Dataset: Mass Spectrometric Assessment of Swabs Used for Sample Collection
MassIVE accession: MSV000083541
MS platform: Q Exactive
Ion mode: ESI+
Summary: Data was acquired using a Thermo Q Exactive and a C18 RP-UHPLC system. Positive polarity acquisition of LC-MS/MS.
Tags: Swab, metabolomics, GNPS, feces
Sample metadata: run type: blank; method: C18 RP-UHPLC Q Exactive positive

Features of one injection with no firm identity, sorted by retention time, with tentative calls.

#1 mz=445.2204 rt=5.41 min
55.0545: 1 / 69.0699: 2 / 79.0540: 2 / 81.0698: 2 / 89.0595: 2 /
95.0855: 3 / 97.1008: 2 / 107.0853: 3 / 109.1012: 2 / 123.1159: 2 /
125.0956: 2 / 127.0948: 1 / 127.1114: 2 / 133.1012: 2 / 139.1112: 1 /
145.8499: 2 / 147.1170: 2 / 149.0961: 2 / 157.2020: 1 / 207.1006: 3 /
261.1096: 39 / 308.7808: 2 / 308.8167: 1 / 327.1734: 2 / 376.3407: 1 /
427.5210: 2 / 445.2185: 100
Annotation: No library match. Formula: undetermined. Small ions: 147.1170 C11H15+, 107.0853 C8H11+, 95.0855 C7H11+.

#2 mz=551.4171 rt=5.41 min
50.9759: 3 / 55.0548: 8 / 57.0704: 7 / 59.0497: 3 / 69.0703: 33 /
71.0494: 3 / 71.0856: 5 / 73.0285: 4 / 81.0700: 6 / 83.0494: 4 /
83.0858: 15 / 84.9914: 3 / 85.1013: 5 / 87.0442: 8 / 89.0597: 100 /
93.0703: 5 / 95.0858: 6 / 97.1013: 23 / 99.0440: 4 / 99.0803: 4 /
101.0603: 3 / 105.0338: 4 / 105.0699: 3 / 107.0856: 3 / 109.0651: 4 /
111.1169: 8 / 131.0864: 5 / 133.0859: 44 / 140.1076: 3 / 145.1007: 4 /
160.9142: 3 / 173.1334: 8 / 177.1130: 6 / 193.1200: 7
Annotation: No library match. Formula: undetermined. Small ions: 133.0859 C6H13O3+, 89.0597 C4H9O2+, 69.0703 C5H9+. Often a marker: 133.0859 (polyethylene glycol unit), 89.0597 (polyethylene glycol unit); isomers are possible.

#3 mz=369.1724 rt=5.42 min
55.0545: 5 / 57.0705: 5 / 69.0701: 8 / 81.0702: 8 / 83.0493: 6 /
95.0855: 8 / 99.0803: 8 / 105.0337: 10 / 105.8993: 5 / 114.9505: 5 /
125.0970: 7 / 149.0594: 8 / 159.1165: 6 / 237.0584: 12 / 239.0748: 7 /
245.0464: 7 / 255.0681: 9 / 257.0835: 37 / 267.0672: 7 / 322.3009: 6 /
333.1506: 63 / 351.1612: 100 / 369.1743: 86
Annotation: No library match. Tentative formulas, best first: C20H22FN4O2+ 0.76; C21H26N2O2P+ 0.08. If right, neutral C20H21FN4O2, [M+H]+. Small ions: 95.0855 C7H11+, 81.0702 C6H9+, 69.0701 C5H9+.

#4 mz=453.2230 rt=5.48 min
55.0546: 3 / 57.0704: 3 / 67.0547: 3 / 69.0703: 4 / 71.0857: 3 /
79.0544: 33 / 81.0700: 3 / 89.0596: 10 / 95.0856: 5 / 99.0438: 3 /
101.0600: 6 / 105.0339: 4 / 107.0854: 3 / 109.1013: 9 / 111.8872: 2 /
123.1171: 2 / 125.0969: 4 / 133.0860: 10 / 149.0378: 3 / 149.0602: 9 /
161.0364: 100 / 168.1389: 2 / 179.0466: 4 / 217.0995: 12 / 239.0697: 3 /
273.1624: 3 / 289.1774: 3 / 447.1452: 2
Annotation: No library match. Tentative formulas, best first: C25H34NaO6+ 0.12. Small ions: 133.0860 C6H13O3+, 89.0596 C4H9O2+, 79.0544 C6H7+.

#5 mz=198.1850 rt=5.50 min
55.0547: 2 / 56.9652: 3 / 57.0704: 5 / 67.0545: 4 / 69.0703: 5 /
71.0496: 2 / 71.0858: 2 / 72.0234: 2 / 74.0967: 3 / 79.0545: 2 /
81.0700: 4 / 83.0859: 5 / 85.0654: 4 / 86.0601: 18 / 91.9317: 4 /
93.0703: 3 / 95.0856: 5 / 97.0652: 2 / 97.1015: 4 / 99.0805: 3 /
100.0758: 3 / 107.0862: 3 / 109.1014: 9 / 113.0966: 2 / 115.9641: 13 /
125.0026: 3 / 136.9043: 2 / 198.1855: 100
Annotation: Ion C12H24NO+, likely [M+H]+ of C12H23NO; structure open. Estimated probability 0.84.
Possible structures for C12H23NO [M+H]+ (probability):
- N-Octyl-2-pyrrolidone, CCCCCCCCN1CCCC1=O (0.06)
- Azacyclotridecan-2-one, O=C1CCCCCCCCCCCN1 (0.04)
- not listed (0.90)

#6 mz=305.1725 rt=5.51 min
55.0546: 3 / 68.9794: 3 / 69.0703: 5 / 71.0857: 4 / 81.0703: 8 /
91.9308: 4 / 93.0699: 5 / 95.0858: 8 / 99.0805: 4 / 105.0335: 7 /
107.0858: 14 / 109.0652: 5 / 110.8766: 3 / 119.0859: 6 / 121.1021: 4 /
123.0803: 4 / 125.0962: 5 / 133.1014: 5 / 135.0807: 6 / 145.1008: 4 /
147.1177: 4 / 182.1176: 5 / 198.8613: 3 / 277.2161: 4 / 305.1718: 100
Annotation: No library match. Formula: undetermined. Small ions: 107.0858 C8H11+, 95.0858 C7H11+, 81.0703 C6H9+.

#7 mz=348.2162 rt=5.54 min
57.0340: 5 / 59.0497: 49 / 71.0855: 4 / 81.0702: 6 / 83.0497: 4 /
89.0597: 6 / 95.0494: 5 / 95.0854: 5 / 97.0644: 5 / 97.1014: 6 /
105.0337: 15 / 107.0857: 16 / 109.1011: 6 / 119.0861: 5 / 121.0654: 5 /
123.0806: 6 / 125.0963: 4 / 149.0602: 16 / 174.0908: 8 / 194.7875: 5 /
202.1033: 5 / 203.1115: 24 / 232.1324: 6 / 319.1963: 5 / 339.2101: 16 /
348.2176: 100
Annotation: Ion formula probably C20H30NO4+. Estimated probability 0.86.

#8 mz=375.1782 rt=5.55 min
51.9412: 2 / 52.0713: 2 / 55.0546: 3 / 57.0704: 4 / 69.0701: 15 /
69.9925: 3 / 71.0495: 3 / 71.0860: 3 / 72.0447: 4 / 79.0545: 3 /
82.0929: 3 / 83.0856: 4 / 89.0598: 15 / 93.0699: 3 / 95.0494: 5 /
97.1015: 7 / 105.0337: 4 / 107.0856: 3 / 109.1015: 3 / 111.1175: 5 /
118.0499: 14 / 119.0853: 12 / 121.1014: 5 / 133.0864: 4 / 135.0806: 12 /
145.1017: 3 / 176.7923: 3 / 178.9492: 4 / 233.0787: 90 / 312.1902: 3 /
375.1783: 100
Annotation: Ion formula probably C19H28NaO6+. Estimated probability 0.65.

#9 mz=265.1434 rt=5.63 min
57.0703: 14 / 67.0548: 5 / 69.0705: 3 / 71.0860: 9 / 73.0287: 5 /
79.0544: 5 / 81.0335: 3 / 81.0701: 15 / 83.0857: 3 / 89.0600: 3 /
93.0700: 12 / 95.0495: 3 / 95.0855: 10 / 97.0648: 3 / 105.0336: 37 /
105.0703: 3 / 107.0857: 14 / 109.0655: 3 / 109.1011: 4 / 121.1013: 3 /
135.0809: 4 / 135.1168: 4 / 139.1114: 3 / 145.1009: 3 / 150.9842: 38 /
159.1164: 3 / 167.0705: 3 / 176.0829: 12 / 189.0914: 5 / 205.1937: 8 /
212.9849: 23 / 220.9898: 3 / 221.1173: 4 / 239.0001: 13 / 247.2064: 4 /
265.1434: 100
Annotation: Composition C15H21O4+; not identified further. Estimated probability 0.99.

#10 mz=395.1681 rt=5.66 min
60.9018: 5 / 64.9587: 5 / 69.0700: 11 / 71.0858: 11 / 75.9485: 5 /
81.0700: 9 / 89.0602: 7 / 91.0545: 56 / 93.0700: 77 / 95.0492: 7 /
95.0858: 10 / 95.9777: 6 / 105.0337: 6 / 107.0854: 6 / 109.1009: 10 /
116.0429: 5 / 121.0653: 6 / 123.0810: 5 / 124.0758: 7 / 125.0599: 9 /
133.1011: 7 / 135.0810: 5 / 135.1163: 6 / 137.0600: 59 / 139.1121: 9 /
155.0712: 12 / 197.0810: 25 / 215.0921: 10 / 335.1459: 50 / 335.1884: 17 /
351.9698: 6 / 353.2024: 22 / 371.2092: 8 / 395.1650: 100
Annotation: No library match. Formula: undetermined. Small ions: 137.0600 C8H9O2+, 93.0700 C7H9+, 91.0545 C7H7+. Often a marker: 91.0545 (benzyl or tropylium); isomers are possible.

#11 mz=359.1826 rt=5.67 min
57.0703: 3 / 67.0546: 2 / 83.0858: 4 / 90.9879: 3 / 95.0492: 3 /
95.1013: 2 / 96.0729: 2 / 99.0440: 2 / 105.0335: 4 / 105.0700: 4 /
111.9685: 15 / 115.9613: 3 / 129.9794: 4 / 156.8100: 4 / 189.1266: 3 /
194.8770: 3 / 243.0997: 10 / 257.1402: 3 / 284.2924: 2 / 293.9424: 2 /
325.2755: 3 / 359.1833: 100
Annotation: Ion formula probably C19H28NaO5+. A better scan would help confirm this.

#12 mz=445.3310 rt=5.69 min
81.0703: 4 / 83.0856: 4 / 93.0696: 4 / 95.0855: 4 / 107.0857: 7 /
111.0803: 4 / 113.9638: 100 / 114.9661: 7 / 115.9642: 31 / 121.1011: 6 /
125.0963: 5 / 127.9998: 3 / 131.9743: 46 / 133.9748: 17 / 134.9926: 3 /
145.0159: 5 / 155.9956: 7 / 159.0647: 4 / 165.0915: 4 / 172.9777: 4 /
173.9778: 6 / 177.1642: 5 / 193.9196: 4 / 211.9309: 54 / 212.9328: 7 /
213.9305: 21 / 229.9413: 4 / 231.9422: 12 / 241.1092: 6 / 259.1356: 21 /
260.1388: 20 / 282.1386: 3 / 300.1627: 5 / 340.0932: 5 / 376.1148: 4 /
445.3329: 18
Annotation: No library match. Formula: undetermined. Small ions: 121.1011 C9H13+, 107.0857 C8H11+.

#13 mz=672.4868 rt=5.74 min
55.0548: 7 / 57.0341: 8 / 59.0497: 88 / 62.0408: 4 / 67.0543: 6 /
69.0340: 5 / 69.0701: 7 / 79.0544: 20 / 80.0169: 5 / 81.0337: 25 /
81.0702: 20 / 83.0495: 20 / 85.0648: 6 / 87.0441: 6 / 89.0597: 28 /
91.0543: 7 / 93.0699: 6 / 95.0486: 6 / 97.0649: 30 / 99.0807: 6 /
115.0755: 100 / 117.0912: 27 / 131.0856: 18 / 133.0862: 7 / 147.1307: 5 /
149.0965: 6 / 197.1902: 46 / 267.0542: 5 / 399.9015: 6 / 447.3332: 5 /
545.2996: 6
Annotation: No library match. Tentative formulas, best first: C37H70NO7S+ 0.34. Small ions: 115.0755 C6H11O2+, 97.0649 C6H9O+, 59.0497 C3H7O+.

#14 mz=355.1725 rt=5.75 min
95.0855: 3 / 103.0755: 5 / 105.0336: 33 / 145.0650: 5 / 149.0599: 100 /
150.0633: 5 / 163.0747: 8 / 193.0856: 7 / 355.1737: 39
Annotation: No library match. Formula: undetermined.

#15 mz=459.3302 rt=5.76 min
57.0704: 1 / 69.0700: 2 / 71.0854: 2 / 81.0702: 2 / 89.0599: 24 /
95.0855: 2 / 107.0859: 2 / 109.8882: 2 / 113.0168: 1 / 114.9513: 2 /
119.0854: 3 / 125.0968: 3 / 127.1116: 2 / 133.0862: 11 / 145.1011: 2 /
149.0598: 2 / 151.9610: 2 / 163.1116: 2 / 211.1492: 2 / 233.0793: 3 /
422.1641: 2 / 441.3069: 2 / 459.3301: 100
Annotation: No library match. Tentative formulas, best first: C25H47O7+ 0.36. Small ions: 133.0862 C6H13O3+, 125.0968 C8H13O+, 89.0599 C4H9O2+. Often a marker: 133.0862 (polyethylene glycol unit), 89.0599 (polyethylene glycol unit); isomers are possible.

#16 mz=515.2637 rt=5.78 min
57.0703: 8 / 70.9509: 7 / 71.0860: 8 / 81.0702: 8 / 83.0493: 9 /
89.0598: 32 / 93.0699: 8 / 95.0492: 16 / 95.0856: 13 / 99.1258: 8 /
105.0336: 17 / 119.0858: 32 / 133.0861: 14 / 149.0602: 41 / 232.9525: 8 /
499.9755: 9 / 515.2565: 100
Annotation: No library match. Tentative formulas, best first: C29H39O8+ 0.77. Small ions: 119.0858 C9H11+, 95.0492 C6H7O+, 89.0598 C4H9O2+. Often a marker: 89.0598 (polyethylene glycol unit); isomers are possible.
